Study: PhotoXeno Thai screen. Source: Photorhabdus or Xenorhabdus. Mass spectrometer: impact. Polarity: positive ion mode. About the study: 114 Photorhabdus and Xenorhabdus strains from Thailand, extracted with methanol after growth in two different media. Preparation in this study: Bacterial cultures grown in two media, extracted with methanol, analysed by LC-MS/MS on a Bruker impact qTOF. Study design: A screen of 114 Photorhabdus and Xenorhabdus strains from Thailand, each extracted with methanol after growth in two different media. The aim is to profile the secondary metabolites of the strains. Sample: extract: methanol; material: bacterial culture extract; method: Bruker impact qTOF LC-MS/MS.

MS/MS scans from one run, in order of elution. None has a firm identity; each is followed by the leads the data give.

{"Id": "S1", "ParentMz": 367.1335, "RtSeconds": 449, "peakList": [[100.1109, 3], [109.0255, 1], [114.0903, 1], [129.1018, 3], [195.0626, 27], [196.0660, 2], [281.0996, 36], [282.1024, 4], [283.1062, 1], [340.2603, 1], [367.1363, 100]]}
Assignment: Best ion formula, uncertain: C16H24NaO8+.

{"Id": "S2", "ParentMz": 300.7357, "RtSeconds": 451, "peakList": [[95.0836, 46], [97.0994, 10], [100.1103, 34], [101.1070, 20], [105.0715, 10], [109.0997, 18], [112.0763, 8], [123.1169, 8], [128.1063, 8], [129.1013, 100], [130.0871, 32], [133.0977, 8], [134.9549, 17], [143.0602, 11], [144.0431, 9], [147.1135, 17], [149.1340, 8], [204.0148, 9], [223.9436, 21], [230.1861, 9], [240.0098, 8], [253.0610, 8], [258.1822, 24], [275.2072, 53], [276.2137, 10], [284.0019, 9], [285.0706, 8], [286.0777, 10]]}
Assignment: Small ions: 100.1103 C6H14N+, 97.0994 C7H13+.

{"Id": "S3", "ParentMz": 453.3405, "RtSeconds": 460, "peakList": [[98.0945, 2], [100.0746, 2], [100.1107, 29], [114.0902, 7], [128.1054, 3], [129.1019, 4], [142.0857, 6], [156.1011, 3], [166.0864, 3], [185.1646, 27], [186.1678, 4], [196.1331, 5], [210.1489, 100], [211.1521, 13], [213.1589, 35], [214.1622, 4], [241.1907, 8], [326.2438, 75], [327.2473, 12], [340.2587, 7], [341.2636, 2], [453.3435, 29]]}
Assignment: Best ion formula, uncertain: C24H45N4O4+.
Fragment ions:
100.1107 = C6H14N+
114.0902 = C6H12NO+
129.1019 = C6H13N2O+
142.0857 = C7H12NO2+
185.1646 = C10H21N2O+
196.1331 = C11H18NO2+
210.1489 = C12H20NO2+
213.1589 = C11H21N2O2+
241.1907 = C13H25N2O2+
453.3435 = C24H45N4O4+ precursor

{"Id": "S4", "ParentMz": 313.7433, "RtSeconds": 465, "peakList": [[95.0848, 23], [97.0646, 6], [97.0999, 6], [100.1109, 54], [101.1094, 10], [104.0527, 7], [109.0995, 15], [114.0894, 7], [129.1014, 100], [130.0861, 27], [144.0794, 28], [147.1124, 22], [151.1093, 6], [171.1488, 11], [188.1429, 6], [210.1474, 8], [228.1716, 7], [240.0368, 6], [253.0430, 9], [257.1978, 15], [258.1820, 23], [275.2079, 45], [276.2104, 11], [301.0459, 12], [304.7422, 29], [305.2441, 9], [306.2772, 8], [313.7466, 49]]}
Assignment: Small ions: 100.1109 C6H14N+, 97.0999 C7H13+.

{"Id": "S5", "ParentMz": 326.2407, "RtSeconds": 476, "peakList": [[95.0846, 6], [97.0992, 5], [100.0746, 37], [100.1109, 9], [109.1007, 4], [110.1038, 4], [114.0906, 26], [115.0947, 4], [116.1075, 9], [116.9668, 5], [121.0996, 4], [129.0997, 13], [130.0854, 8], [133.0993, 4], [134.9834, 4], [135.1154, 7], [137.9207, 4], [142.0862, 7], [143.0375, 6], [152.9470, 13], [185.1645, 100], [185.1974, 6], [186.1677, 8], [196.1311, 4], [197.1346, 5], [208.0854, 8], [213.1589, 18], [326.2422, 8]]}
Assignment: Small ions: 100.1109 C6H14N+, 97.0992 C7H13+. Tentative formulas, best first: C17H32N3O3+ (76% of fragment height).

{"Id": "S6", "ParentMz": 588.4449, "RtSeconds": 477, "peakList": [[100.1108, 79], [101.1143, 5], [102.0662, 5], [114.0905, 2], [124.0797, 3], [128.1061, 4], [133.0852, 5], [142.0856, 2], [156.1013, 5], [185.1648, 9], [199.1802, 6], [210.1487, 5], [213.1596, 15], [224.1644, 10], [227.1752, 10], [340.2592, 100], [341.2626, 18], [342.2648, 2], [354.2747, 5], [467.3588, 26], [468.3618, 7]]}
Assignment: Tentatively CNC(C(=O)N(C)C(C(=O)N(C)C(C(=O)N(C)C(CC(C)C)C(=O)NCCc1ccccc1)C(C)C)C(C)C)C(C)C or a related isomer (C33H57N5O4, [M+H]+). Class: Carboxylic acids and derivatives.
Fragment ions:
100.1108 = C6H14N+
102.0662 = C3H8N3O+
128.1061 = C7H14NO+
156.1013 = C8H14NO2+
185.1648 = C10H21N2O+
199.1802 = C11H23N2O+
210.1487 = C12H20NO2+
213.1596 = C11H21N2O2+
224.1644 = C13H22NO2+
227.1752 = C12H23N2O2+

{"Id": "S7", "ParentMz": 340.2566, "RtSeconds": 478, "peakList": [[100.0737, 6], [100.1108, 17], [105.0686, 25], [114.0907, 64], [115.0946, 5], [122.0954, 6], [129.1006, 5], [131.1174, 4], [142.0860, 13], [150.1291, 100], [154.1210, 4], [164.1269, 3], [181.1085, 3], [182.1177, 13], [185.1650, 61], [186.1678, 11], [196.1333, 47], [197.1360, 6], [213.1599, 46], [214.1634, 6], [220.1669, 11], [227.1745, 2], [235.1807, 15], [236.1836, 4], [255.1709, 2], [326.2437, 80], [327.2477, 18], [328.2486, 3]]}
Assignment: Best ion formula, uncertain: C18H34N3O3+. Possibly formed in the source.
Fragment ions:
100.0737 = C5H10NO+
100.1108 = C6H14N+
105.0686 = C8H9+
114.0907 = C6H12NO+
122.0954 = C8H12N+
129.1006 = C6H13N2O+
131.1174 = C6H15N2O+
142.0860 = C7H12NO2+
154.1210 = C9H16NO+
182.1177 = C10H16NO2+
185.1650 = C10H21N2O+
196.1333 = C11H18NO2+
213.1599 = C11H21N2O2+
220.1669 = C14H22NO+
235.1807 = C14H23N2O+
326.2437 = C17H32N3O3+

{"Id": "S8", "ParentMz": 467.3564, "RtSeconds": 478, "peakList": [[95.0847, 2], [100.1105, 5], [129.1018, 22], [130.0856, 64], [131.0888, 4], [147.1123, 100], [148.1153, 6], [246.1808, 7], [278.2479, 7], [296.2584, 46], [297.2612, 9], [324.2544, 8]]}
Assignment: Small ions: 100.1105 C6H14N+. Tentative formulas, best first: C25H47N4O4+ (93% of fragment height).

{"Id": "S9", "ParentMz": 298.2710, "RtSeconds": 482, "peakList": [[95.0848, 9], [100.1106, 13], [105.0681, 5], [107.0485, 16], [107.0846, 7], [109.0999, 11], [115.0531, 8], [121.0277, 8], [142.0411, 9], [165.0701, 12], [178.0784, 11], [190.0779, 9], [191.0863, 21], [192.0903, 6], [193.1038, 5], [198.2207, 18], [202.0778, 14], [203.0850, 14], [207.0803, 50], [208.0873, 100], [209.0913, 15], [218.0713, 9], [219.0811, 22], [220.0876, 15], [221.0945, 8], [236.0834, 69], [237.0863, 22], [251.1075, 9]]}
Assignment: Best ion formula, uncertain: C18H36NO2+. This scan alone may not settle the call. Much of the strong signal is not assigned to this ion.

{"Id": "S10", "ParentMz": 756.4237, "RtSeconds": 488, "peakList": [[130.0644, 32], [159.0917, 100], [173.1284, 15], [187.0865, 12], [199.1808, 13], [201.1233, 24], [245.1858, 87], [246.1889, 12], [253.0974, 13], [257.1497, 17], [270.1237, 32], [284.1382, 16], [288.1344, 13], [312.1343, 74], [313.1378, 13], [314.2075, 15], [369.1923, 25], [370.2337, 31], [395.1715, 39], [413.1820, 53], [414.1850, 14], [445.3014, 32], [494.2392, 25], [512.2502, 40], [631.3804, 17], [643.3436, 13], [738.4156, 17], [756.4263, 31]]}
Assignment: Tentatively CCC(C)C1NC(=O)C(C(C)C)NC(=O)C(C(C)O)NC(=O)C(Cc2c[nH]c3ccccc23)NC(=O)C(NC(C)=O)C(C)OC(=O)C(CC(C)C)NC1=O or a related isomer (C38H57N7O9, [M+H]+). Class: Peptidomimetics.
Possible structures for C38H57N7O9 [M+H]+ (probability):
CCC(C)C1NC(=O)C(C(C)C)NC(=O)C(C(C)O)NC(=O)C(Cc2c[nH]c3ccccc23)NC(=O)C(NC(C)=O)C(C)OC(=O)C(CC(C)C)NC1=O, p=0.38
not listed, p=0.62
Fragment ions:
130.0644 = C9H8N+
159.0917 = C10H11N2+
173.1284 = C8H17N2O2+
187.0865 = C11H11N2O+
199.1808 = C11H23N2O+
201.1233 = C9H17N2O3+
284.1382 = C16H18N3O2+
512.2502 = C26H34N5O6+
738.4156 = C38H56N7O8+
756.4263 = C38H58N7O9+ precursor

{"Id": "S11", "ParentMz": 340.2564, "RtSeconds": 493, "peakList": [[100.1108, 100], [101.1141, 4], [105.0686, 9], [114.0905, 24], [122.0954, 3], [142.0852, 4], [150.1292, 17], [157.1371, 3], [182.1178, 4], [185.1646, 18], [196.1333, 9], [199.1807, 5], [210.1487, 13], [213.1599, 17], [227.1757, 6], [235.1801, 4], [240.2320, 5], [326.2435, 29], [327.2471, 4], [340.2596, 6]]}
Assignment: Small ions: 100.1108 C6H14N+. Tentative formulas, best first: C18H34N3O3+ (88% of fragment height).

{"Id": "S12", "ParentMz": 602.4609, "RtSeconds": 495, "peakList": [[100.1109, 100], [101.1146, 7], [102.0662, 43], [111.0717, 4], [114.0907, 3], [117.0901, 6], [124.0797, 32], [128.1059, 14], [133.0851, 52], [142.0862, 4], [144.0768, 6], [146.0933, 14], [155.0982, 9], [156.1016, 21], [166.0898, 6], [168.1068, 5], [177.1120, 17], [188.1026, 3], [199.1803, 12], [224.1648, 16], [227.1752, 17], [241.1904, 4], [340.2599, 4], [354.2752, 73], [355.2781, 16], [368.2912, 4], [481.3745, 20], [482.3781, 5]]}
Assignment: C34H60N5O4+; most likely C34H59N5O4 as [M+H]+. No structure assigned. Class: Carboxylic acids and derivatives.
Possible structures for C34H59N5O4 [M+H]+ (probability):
CC(C)CC(N)C(=O)NC(CC(C)C)C(=O)N(C)C(CC(C)C)C(=O)N(C)C(CC(C)C)C(=O)NCCc1ccccc1, p=0.15
not listed, p=0.85
Fragment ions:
100.1109 = C6H14N+
102.0662 = C3H8N3O+
117.0901 = C6H13O2+
128.1059 = C7H14NO+
142.0862 = C7H12NO2+
144.0768 = C5H10N3O2+
156.1016 = C8H14NO2+
199.1803 = C11H23N2O+
224.1648 = C13H22NO2+
227.1752 = C12H23N2O2+
241.1904 = C13H25N2O2+

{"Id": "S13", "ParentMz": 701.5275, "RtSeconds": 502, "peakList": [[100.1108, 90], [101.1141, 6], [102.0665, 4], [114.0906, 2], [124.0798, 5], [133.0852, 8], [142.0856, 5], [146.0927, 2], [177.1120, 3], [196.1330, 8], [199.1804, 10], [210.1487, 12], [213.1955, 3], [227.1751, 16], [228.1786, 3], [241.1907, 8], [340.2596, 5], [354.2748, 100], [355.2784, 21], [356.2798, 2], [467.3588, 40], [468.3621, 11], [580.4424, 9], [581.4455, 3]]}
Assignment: Likely Rhabdopeptide 700.5, CNC(C(=O)N(C)C(CC(C)C)C(=O)N(C)C(C(=O)N(C)C(C(=O)N(C)C(C(=O)NCCc1ccccc1)C(C)C)C(C)C)C(C)C)C(C)C or a close isomer (C39H68N6O5, [M+H]+). Class: Carboxylic acids and derivatives.
Fragment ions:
100.1108 = C6H14N+
102.0665 = C3H8N3O+
142.0856 = C7H12NO2+
196.1330 = C11H18NO2+
199.1804 = C11H23N2O+
210.1487 = C12H20NO2+
227.1751 = C12H23N2O2+
241.1907 = C13H25N2O2+

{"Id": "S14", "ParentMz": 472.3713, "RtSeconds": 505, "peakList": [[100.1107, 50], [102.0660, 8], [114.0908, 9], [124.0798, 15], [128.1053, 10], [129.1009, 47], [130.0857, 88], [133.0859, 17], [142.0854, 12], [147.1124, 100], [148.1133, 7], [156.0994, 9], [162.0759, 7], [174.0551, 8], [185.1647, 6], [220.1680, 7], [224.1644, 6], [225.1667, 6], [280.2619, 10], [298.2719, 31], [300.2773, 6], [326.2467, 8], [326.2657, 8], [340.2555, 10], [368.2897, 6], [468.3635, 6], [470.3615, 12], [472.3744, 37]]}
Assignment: Best ion formula, uncertain: C25H50N3O5+.
Fragment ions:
100.1107 = C6H14N+
102.0660 = C3H8N3O+
114.0908 = C6H12NO+
128.1053 = C7H14NO+
129.1009 = C6H13N2O+
130.0857 = C6H12NO2+
142.0854 = C7H12NO2+
147.1124 = C6H15N2O2+
156.0994 = C8H14NO2+
162.0759 = C6H12NO4+
174.0551 = C10H8NO2+
185.1647 = C10H21N2O+
220.1680 = C14H22NO+
224.1644 = C13H22NO2+
280.2619 = C18H34NO+
298.2719 = C18H36NO2+
326.2467 = C22H32NO+
326.2657 = C19H36NO3+
340.2555 = C18H34N3O3+
368.2897 = C20H38N3O3+
472.3744 = C25H50N3O5+ precursor

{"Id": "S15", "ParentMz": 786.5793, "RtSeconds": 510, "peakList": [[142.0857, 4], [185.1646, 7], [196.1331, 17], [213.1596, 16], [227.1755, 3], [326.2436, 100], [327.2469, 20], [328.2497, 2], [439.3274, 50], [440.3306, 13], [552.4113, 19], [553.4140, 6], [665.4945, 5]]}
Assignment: Tentatively CNC(C(=O)NC(C(=O)N(C)C(C(=O)N(C)C(C(=O)N(C)C(C(=O)N(C)C(C(=O)NCCc1ccccc1)C(C)C)C(C)C)C(C)C)C(C)C)C(C)C)C(C)C or a related isomer (C43H75N7O6, [M+H]+). Class: Carboxylic acids and derivatives.
Possible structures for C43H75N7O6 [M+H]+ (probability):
CNC(C(=O)NC(C(=O)N(C)C(C(=O)N(C)C(C(=O)N(C)C(C(=O)N(C)C(C(=O)NCCc1ccccc1)C(C)C)C(C)C)C(C)C)C(C)C)C(C)C)C(C)C, p=0.33
CC(C)C(N)C(=O)N(C)C(C(=O)N(C)C(C(=O)N(C)C(C(=O)N(C)C(C(=O)N(C)C(C(=O)NCCc1ccccc1)C(C)C)C(C)C)C(C)C)C(C)C)C(C)C (in silico), p=0.04
not listed, p=0.63
Fragment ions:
185.1646 = C10H21N2O+
196.1331 = C11H18NO2+
213.1596 = C11H21N2O2+

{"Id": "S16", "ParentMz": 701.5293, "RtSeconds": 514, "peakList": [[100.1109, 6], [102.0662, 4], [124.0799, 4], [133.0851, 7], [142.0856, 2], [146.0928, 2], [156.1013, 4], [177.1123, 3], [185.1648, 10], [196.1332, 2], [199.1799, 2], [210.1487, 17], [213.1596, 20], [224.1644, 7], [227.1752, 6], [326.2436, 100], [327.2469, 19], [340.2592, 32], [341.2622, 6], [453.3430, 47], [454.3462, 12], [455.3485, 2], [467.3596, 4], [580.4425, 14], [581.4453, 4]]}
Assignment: Likely Rhabdopeptide 700.5, CNC(C(=O)N(C)C(CC(C)C)C(=O)N(C)C(C(=O)N(C)C(C(=O)N(C)C(C(=O)NCCc1ccccc1)C(C)C)C(C)C)C(C)C)C(C)C or a close isomer (C39H68N6O5, [M+H]+). Class: Carboxylic acids and derivatives.
Fragment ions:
100.1109 = C6H14N+
185.1648 = C10H21N2O+
210.1487 = C12H20NO2+
213.1596 = C11H21N2O2+
224.1644 = C13H22NO2+
227.1752 = C12H23N2O2+

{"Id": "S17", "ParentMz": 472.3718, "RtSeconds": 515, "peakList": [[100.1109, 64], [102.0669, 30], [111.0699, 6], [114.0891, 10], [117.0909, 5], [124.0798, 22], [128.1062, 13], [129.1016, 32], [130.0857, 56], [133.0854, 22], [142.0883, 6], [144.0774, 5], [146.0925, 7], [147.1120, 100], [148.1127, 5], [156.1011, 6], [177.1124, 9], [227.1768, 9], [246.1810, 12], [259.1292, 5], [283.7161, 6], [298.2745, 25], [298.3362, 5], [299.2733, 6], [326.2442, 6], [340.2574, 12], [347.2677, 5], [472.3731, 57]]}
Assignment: Best ion formula, uncertain: C25H50N3O5+.
Fragment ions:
100.1109 = C6H14N+
114.0891 = C6H12NO+
117.0909 = C6H13O2+
128.1062 = C7H14NO+
129.1016 = C6H13N2O+
130.0857 = C6H12NO2+
146.0925 = C5H12N3O2+
147.1120 = C6H15N2O2+
156.1011 = C8H14NO2+
298.2745 = C18H36NO2+
299.2733 = C22H35+
472.3731 = C25H50N3O5+ precursor

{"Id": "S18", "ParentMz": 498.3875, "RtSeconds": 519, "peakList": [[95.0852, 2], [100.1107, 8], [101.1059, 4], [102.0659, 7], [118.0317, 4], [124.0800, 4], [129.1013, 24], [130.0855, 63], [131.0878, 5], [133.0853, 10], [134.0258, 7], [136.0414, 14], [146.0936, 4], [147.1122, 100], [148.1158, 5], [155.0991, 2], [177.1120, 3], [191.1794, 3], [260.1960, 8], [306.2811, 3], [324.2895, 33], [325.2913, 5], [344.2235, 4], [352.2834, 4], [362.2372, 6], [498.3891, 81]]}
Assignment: C27H52N3O5+; most likely C27H51N3O5 as [M+H]+. No structure assigned.
Fragment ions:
100.1107 = C6H14N+
102.0659 = C3H8N3O+
129.1013 = C6H13N2O+
130.0855 = C6H12NO2+
147.1122 = C6H15N2O2+
260.1960 = C12H26N3O3+
324.2895 = C20H38NO2+
352.2834 = C21H38NO3+
498.3891 = C27H52N3O5+ precursor

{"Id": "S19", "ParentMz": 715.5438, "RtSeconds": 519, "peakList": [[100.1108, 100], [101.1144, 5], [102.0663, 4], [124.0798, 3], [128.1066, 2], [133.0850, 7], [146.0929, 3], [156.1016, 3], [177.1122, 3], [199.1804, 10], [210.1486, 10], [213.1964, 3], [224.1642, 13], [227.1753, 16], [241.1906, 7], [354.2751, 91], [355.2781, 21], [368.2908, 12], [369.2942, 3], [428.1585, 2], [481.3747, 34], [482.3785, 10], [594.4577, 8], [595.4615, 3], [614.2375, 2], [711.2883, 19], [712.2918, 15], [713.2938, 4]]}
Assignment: C40H71N6O5+; most likely C40H70N6O5 as [M+H]+. No structure assigned. Class: Carboxylic acids and derivatives.
Fragment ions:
100.1108 = C6H14N+
102.0663 = C3H8N3O+
199.1804 = C11H23N2O+
210.1486 = C12H20NO2+
224.1642 = C13H22NO2+
227.1753 = C12H23N2O2+
241.1906 = C13H25N2O2+
